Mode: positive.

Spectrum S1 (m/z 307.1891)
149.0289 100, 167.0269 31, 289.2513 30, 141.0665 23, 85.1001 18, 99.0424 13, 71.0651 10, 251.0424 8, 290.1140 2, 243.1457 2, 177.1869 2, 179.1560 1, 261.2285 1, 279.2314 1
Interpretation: Ion formula C18H27O4+; adduct and structure open. A better scan would help confirm this. Much of the strong signal is not assigned to this ion. tR 2721 s.

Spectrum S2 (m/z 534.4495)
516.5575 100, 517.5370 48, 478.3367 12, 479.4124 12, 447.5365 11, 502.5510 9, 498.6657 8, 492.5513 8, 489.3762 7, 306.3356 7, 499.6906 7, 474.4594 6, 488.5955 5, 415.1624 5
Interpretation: Ion formula probably C33H60NO4+. A better scan would help confirm this. Much of the strong signal is not assigned to this ion. tR 2724 s.

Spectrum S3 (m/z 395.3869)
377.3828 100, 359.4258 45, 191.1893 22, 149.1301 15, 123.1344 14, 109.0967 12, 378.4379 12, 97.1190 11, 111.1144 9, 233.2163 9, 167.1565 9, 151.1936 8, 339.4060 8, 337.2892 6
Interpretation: Ion formula C26H51O2+; adduct and structure open. A better scan would help confirm this. Much of the strong signal is not assigned to this ion. tR 2737 s.

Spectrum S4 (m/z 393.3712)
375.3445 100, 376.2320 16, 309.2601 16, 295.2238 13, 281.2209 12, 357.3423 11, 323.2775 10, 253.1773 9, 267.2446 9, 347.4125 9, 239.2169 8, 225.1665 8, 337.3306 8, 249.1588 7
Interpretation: Ion formula probably C26H49O2+. A better scan would help confirm this. Much of the strong signal is not assigned to this ion. tR 2748 s.

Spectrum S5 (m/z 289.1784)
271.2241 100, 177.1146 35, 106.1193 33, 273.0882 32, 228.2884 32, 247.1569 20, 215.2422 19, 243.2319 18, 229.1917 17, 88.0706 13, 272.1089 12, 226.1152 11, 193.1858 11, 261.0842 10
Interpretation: Ion formula probably C18H25O3+. A better scan would help confirm this. Much of the strong signal is not assigned to this ion. tR 2749 s.

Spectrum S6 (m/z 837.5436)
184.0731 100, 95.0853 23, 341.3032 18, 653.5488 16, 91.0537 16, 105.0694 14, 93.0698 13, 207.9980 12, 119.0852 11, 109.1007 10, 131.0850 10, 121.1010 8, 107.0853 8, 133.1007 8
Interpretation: A weak lead: PS 40:6, C46H78NO10P, [M+H]+. The selected precursor is its M+1 isotope peak. Confidence 0.58. tR 2749 s.

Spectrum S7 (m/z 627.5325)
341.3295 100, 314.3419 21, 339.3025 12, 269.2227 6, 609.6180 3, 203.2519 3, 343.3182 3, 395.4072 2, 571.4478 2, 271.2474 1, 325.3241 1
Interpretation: Ion formula probably C41H71O4+. Much of the strong signal is not assigned to this ion. tR 2755 s.

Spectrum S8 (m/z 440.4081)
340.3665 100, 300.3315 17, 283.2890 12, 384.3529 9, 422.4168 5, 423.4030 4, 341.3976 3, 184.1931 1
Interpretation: Ion formula C27H54NO3+; adduct and structure open. A better scan would help confirm this. Much of the strong signal is not assigned to this ion. tR 2758 s.

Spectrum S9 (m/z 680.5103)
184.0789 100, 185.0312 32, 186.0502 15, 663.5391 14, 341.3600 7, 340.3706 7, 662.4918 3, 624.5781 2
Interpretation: Ion formula probably C36H73NO8P+. The selected precursor is its M+2 isotope peak. tR 2766 s.

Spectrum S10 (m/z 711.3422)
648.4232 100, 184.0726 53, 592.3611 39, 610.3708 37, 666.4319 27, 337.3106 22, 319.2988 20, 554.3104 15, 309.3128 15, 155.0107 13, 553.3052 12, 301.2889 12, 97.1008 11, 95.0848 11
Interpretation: Small ions: 97.1008 C7H13+, 95.0848 C7H11+. tR 2766 s.

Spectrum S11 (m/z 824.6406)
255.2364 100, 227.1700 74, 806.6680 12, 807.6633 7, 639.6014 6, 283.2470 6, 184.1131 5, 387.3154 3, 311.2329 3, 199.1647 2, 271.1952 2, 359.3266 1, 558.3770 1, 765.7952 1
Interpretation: Ion formula C44H90NO12+; adduct and structure open. A better scan would help confirm this. Much of the strong signal is not assigned to this ion. tR 2770 s.

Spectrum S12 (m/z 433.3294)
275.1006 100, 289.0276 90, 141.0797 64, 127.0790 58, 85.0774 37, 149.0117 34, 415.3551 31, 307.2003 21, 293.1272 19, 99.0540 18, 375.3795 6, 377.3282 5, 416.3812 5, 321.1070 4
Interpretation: Ion formula C27H45O4+; adduct and structure open. A better scan would help confirm this. Much of the strong signal is not assigned to this ion. tR 2776 s.

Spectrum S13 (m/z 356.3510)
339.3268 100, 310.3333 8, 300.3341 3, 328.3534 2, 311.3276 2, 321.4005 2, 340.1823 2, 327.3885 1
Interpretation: Ion formula C22H46NO2+; adduct and structure open. tR 2777 s.

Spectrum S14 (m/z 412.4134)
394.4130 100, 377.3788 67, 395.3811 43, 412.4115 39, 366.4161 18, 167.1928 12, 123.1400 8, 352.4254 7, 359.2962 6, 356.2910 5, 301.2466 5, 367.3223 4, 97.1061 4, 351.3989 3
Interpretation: Ion formula probably C26H54NO2+. tR 2785 s.

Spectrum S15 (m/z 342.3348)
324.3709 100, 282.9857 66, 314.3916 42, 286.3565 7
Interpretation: Ion formula probably C21H44NO2+. tR 2796 s.

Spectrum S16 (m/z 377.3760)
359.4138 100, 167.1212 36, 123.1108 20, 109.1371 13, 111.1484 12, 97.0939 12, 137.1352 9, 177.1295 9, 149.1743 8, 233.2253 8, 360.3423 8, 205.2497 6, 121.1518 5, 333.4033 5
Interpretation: Ion formula probably C26H49O+. A better scan would help confirm this. tR 2799 s.

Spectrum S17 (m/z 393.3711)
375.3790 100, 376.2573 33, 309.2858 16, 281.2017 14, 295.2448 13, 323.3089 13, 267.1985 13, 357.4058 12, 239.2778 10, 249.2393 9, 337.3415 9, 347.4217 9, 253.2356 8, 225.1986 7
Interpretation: Ion formula probably C26H49O2+. A better scan would help confirm this. Much of the strong signal is not assigned to this ion. tR 2811 s.

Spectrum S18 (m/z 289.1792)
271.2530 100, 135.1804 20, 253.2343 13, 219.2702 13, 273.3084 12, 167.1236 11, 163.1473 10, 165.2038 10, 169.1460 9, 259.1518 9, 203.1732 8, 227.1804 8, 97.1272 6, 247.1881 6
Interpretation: Ion formula probably C18H25O3+. A better scan would help confirm this. Much of the strong signal is not assigned to this ion. tR 2833 s.

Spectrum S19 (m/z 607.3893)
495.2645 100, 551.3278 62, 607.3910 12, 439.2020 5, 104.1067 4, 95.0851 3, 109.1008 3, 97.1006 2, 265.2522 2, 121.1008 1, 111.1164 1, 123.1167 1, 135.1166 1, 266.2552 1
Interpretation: Ion C38H56O4P+, likely [M+H]+ of C38H55O4P; structure open. Confidence 0.79. tR 2833 s.
Ranked candidates for C38H55O4P [M+H]+: CC(C)(C)c1ccc(OP(=O)(Oc2ccc(C(C)(C)C)cc2C(C)(C)C)Oc2ccc(C(C)(C)C)cc2C(C)(C)C)cc1 (in silico) (15%); (2-tert-butylphenyl) bis(2,4-ditert-butylphenyl) phosphate, CC(C)(C)c1ccc(OP(=O)(Oc2ccccc2C(C)(C)C)Oc2ccc(C(C)(C)C)cc2C(C)(C)C)c(C(C)(C)C)c1 (6%); none of these (79%)
Annotated peaks: 439.2020 C26H32O4P+; 495.2645 C30H40O4P+; 551.3278 C34H48O4P+ (loss of C4H8); 607.3910 C38H56O4P+ precursor

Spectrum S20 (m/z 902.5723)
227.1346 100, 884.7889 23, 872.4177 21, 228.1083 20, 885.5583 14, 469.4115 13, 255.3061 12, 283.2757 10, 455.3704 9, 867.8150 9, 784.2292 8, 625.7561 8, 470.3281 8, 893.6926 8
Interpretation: Ion formula probably C47H85NO13P+. Another ion of the same compound would help confirm this. Much of the strong signal is not assigned to this ion. tR 2837 s.

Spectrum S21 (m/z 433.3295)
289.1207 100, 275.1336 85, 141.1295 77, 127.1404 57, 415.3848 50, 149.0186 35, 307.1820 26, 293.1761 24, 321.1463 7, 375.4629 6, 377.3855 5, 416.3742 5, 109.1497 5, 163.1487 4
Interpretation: Ion formula C27H45O4+; adduct and structure open. A better scan would help confirm this. Much of the strong signal is not assigned to this ion. tR 2839 s.

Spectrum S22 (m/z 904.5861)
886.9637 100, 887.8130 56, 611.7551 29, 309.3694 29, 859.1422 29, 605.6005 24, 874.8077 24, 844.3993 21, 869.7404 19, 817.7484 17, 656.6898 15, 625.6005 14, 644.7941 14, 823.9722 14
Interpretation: Ion formula probably C47H87NO13P+. Another ion of the same compound would help confirm this. Much of the strong signal is not assigned to this ion. tR 2844 s.

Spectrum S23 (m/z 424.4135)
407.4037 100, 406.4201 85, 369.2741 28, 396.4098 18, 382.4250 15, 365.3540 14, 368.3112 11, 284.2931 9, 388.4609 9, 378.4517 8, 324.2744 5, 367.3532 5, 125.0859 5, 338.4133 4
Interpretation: Ion formula probably C27H54NO2+. A better scan would help confirm this. Much of the strong signal is not assigned to this ion. tR 2847 s.

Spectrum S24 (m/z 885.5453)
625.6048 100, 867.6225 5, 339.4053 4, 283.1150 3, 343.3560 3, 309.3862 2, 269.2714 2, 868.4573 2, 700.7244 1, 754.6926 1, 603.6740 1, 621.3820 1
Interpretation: Ion formula probably C47H82O13P+. A better scan would help confirm this. Much of the strong signal is not assigned to this ion. tR 2853 s.

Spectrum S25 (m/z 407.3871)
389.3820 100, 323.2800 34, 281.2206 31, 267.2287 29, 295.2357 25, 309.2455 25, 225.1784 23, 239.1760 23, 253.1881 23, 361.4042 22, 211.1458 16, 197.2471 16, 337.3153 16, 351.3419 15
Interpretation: Ion formula probably C27H51O2+. A better scan would help confirm this. Much of the strong signal is not assigned to this ion. tR 2866 s.

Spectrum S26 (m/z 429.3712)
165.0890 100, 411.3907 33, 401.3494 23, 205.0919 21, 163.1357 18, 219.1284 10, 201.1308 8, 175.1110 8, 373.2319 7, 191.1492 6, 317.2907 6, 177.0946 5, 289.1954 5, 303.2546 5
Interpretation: Ion formula C29H49O2+; adduct and structure open. A better scan would help confirm this. tR 2871 s.

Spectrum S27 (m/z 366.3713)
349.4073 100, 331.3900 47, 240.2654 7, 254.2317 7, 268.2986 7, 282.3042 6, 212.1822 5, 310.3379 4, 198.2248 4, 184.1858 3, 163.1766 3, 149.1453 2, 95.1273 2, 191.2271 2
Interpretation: Ion formula C24H48NO+; adduct and structure open. A better scan would help confirm this. Much of the strong signal is not assigned to this ion. tR 2872 s.

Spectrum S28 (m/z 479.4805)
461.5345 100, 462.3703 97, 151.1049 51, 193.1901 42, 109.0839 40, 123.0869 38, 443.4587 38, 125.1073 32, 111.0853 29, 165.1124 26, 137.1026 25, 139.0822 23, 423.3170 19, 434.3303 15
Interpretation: Ion formula probably C32H63O2+. A better scan would help confirm this. Much of the strong signal is not assigned to this ion. tR 2875 s.

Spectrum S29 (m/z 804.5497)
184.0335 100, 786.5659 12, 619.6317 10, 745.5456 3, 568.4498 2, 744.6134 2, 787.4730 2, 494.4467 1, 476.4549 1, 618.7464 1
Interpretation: Ion formula probably C46H79NO8P+. A better scan would help confirm this. tR 2916 s.

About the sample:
Source: Homo sapiens
Acquired on: LTQ Orbitrap Velos
Preparation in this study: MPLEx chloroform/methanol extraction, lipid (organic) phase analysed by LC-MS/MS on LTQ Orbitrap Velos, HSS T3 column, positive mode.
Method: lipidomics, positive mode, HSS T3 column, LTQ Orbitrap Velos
Extract: MPLEx chloroform phase (lipids)
Treatment: icMERS-CoV infection
Time: 0 h
Material: primary human microvascular endothelial cells
Data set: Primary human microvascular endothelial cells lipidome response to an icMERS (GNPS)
